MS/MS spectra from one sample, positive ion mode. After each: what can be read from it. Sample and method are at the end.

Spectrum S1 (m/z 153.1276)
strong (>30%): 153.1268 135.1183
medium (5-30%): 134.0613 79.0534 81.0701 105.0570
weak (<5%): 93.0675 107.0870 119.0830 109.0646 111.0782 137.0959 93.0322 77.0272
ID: Ion C10H17O+, likely [M+H]+ of C10H16O; structure open. Elutes at 264 s.

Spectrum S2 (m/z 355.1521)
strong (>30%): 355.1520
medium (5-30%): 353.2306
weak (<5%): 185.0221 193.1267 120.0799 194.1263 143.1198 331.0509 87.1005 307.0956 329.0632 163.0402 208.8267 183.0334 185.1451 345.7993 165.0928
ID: Ion formula probably C19H24NaO5+. This scan alone may not settle the call. Elutes at 265 s.

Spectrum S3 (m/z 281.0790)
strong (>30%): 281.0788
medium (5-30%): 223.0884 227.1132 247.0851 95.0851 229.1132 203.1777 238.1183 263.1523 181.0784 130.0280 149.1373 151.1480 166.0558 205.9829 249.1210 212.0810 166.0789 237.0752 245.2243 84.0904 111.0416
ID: Ion formula probably C15H14NaO4+. This scan alone may not settle the call. Elutes at 269 s.

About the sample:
Species: Citrus sinensis
MS platform: maXis 4G
Preparation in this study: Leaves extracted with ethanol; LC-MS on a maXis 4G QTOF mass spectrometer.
Method: maXis 4G LC-MS
Material: leaf
Extract: ethanol
Project: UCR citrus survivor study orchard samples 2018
